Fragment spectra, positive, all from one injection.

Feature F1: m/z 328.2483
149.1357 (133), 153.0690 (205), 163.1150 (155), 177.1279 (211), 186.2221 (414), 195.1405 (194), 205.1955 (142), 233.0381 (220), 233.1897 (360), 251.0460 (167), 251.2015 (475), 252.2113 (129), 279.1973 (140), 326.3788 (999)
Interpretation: Tentative composition C18H34NO4+. RT = 6.3 min

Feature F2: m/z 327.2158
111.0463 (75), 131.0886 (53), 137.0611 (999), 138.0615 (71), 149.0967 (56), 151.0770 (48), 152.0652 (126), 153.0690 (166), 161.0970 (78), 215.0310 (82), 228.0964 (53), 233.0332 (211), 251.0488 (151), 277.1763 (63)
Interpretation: Tentative composition C18H31O5+. This ion alone may not settle the call. RT = 5.7 min

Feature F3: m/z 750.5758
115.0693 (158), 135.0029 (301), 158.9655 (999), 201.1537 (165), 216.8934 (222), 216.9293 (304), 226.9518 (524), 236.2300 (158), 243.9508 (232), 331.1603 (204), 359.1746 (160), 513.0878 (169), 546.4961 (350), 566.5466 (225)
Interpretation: The ion is C42H81NNaO8+. This ion alone may not settle the call. RT = 9.1 min

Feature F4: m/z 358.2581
111.0451 (73, C6H7O2+), 137.0610 (999, C8H9O2+), 138.0650 (77), 151.0801 (57), 161.0941 (57), 175.1120 (90, C12H15O+), 179.1056 (58, C11H15O2+), 203.1793 (101), 213.1647 (54, C16H21+), 231.1756 (160, C16H23O+), 249.1843 (131, C16H25O2+), 277.1782 (309, C17H25O3+ (C2H11NO2 lost)), 278.1816 (67), 295.1835 (52)
Interpretation: Tentative composition C19H36NO5+. Confidence 0.54. RT = 6.5 min

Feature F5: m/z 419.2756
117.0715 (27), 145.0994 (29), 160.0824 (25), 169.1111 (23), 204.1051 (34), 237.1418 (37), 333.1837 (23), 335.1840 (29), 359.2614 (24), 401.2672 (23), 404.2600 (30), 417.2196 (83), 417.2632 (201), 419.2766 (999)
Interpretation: Tentative composition C25H39O5+. This scan alone may not settle the call. RT = 5.9 min

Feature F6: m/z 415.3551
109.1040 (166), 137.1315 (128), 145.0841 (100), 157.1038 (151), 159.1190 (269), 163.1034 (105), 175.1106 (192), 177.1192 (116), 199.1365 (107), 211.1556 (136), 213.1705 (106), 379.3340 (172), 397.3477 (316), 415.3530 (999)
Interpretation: The ion is C28H47O2+. RT = 8.2 min

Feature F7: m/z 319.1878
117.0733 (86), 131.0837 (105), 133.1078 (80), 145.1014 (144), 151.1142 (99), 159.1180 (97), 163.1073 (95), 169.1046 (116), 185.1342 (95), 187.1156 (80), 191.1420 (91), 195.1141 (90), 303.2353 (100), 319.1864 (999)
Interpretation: Tentative composition C17H28NaO4+. This ion alone may not settle the call. RT = 5.5 min

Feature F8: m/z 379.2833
107.0862 (46, C8H11+), 109.0647 (37), 135.1181 (81, C10H15+), 167.1535 (34), 179.1308 (69), 193.1205 (643, C12H17O2+), 193.1628 (42), 194.1269 (45), 205.1664 (37), 263.2015 (999, C17H27O2+), 264.2097 (106), 319.2669 (54), 347.2541 (92), 379.2846 (37, C23H39O4+ precursor)
Interpretation: Likely formula C23H38O4 ([M+H]+, ion C23H39O4+). Confidence 0.72. RT = 7.8 min

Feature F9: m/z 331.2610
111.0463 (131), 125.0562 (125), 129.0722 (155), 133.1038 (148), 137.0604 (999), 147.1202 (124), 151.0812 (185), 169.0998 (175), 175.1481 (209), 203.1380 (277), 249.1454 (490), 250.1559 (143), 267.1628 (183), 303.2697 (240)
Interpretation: Tentative composition C22H35O2+. Much of the strong signal is not assigned to this ion. RT = 5.9 min

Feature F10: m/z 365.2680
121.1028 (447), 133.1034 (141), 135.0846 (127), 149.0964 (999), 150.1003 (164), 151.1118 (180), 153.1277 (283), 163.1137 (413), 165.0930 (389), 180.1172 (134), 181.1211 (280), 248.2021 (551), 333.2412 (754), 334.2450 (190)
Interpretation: Tentative composition C22H37O4+. Much of the strong signal is not assigned to this ion. RT = 7.3 min

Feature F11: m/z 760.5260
125.0017 (49), 146.9867 (54), 148.0066 (222), 184.0734 (999, C5H15NO4P+), 185.0732 (89), 226.9529 (41), 486.2686 (157), 487.2752 (79), 504.2757 (47), 580.5106 (162), 581.5117 (67), 635.5045 (38), 704.5146 (44), 705.5089 (43)
Interpretation: Tentative composition C44H75NO7P+. This ion alone may not settle the call. Confidence 0.56. RT = 8.2 min

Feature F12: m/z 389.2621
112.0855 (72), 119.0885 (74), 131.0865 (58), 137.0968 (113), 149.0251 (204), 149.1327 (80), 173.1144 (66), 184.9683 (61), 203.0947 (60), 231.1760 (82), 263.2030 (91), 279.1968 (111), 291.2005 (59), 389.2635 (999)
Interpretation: Tentative composition C22H38NaO4+. This ion alone may not settle the call. RT = 6.3 min

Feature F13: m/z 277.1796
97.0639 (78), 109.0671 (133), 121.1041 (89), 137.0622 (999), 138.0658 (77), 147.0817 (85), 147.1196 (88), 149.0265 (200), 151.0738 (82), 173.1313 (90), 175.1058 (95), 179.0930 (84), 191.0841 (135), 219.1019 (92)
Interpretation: Tentative composition C17H25O3+. Much of the strong signal is not assigned to this ion. RT = 6.5 min

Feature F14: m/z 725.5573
146.9832 (122, C4H4O4P+), 184.0320 (55), 184.0741 (999), 383.3395 (41), 384.3099 (39), 385.2634 (54), 403.2764 (41), 502.4960 (42, C34H64NO+), 542.4240 (71), 542.4999 (244), 543.4998 (154), 544.4802 (60), 666.4905 (167, C38H69NO6P+ (C3H9N lost)), 667.4965 (75)
Interpretation: Likely formula C41H77N2O6P ([M+H]+, ion C41H78N2O6P+). Confidence 0.76. RT = 7.3 min

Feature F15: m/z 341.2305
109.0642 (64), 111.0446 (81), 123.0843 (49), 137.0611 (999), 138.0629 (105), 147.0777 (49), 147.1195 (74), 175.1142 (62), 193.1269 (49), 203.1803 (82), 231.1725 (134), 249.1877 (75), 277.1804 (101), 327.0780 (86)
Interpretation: Tentative composition C19H33O5+. RT = 6.5 min

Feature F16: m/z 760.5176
146.9782 (70), 148.0021 (344), 184.0734 (999, C5H15NO4P+), 216.9230 (71), 360.3199 (107), 425.3384 (90, C22H50O5P+), 486.1736 (59), 486.2608 (454, C24H41NO7P+), 487.2659 (231, C21H44O10P+), 504.2697 (81, C24H43NO8P+), 505.2798 (65), 580.4545 (61, C34H62NO6+), 580.5119 (106, C39H66NO2+), 635.4933 (64)
Interpretation: Tentatively the lipid PS 34:2 (C40H74NO10P, [M+H]+). This scan alone may not settle the call. Confidence 0.70. RT = 8.3 min

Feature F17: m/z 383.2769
107.0870 (282), 119.0875 (261), 121.1024 (422, C9H13+), 135.1176 (370, C10H15+), 137.0993 (351), 149.0968 (471, C10H13O+), 149.1319 (246, C11H17+), 165.1286 (277, C11H17O+), 177.1286 (245, C12H17O+), 273.2237 (313), 301.2172 (369, C20H29O2+ (C2H10O3 lost)), 305.2494 (715, C20H33O2+ (C2H6O3 lost)), 306.2488 (242), 333.2401 (999, C21H33O3+ (CH6O2 lost))
Interpretation: Tentative composition C22H39O5+. This ion alone may not settle the call. Confidence 0.76. RT = 6.1 min

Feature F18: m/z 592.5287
147.1206 (96), 181.1586 (476, C12H21O+), 182.1647 (110), 193.1600 (113, C13H21O+), 255.2107 (124, C19H27+), 273.2147 (191), 278.2487 (204, C18H32NO+), 284.2937 (201, C18H38NO+), 285.2942 (92), 290.2448 (999), 291.2465 (269), 308.2384 (187, C22H30N+), 308.2620 (249), 556.5067 (127, C37H66NO2+ (2 H2O lost))
Interpretation: Tentatively the lipid Cer 37:3;O3 (C37H69NO4, [M+H]+). This scan alone may not settle the call. Confidence 0.75. RT = 7.9 min

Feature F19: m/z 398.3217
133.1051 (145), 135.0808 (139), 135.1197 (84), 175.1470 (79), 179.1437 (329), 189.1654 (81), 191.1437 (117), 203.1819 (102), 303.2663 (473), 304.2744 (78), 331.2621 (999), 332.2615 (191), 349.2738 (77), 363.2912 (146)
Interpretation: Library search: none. Formula candidates: C23H44NO4+ (score 0.16, explains 63%). RT = 6.6 min

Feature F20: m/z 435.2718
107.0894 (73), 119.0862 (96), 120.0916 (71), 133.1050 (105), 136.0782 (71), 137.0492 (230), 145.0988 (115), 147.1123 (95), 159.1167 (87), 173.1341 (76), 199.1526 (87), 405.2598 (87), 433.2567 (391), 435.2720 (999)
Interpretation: Tentative composition C25H39O6+. This ion alone may not settle the call. RT = 5.5 min

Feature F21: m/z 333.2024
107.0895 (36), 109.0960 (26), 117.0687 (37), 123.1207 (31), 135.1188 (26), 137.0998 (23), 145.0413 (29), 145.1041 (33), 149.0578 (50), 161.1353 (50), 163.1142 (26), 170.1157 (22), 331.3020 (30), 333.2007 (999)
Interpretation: The ion is C18H30NaO4+. This ion alone may not settle the call. RT = 6.3 min

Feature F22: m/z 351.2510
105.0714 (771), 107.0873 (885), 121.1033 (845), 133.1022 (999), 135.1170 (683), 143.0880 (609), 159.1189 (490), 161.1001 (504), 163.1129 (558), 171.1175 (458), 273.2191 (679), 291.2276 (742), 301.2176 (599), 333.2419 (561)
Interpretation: The ion is C21H35O4+. Much of the strong signal is not assigned to this ion. RT = 5.3 min

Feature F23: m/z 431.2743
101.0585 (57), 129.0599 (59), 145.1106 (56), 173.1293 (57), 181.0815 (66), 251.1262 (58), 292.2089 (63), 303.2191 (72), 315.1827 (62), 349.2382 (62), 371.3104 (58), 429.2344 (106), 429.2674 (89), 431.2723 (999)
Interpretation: The ion is C24H40NaO5+. This scan alone may not settle the call. RT = 6.0 min

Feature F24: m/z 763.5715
146.9844 (84, C4H4O4P+), 148.0076 (164), 184.0359 (88, C4H11NO5P+), 184.0719 (999, C5H15NO4P+), 185.0730 (123), 367.3204 (99), 486.2582 (130), 514.4496 (131), 580.5044 (459), 581.5222 (122), 638.4548 (99, C36H65NO6P+), 704.4982 (119, C41H71NO6P+ (C3H9N lost)), 705.5098 (111), 763.5782 (153, C44H80N2O6P+ precursor)
Interpretation: Likely formula C44H81N2O7P ([M+H-H2O]+, ion C44H80N2O6P+). This scan alone may not settle the call. Confidence 0.71. RT = 8.1 min

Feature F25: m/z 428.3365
135.0835 (103), 135.1182 (84), 149.1311 (71, C11H17+), 153.1250 (65), 177.1292 (313), 178.1350 (59), 191.1483 (50), 209.1554 (107), 263.2013 (79), 305.2145 (62), 347.2562 (151, C22H35O3+ (C2H11NO2 lost)), 361.2720 (999, C23H37O3+ (CH9NO2 lost)), 362.2766 (204), 379.2823 (77, C23H39O4+ (CH7NO lost))
Interpretation: Tentative composition C24H46NO5+. Confidence 0.52. RT = 7.0 min

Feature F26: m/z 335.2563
119.0845 (151, C9H11+), 123.0824 (211), 135.0843 (215), 135.1198 (364), 137.0952 (143, C9H13O+), 149.1027 (184), 151.1138 (350), 163.1106 (579, C11H15O+), 177.1275 (194, C12H17O+), 179.1395 (208), 191.1402 (213), 275.2385 (766, C19H31O+ (C2H4O2 lost)), 303.2304 (999, C20H31O2+ (CH4O lost)), 304.2295 (218)
Interpretation: Likely formula C21H34O3 ([M+H]+, ion C21H35O3+). Confidence 0.84. RT = 6.1 min

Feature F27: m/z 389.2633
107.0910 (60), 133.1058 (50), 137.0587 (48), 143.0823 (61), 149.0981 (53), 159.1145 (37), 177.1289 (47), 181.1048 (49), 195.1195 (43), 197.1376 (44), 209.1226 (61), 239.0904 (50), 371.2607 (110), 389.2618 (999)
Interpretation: Tentative composition C22H38NaO4+. This ion alone may not settle the call. RT = 5.8 min

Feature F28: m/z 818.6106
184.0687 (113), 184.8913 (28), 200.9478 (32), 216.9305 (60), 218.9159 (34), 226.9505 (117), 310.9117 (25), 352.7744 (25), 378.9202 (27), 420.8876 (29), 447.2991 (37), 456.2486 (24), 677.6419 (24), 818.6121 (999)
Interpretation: Tentative composition C48H85NO7P+. This scan alone may not settle the call. RT = 9.0 min

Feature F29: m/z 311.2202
107.0874 (310), 111.0420 (461), 121.1025 (450, C9H13+), 125.0631 (475), 135.0817 (511, C9H11O+), 135.1169 (295, C10H15+), 159.1179 (373, C12H15+), 163.1111 (357, C11H15O+), 177.1286 (374, C12H17O+), 181.1222 (432, C11H17O2+), 205.1957 (618, C15H25+), 215.1777 (324, C16H23+ (C2H8O4 lost)), 233.1889 (908, C16H25O+ (C2H6O3 lost)), 251.2000 (999, C16H27O2+ (C2H4O2 lost))
Interpretation: Likely formula C18H30O4 ([M+H]+, ion C18H31O4+). Confidence 0.77. RT = 6.3 min

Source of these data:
Source given for the study: animalia
Acquired on: maXis
Preparation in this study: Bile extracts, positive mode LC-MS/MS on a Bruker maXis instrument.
Material: bile
Method: positive mode LC-MS/MS, maXis
Project: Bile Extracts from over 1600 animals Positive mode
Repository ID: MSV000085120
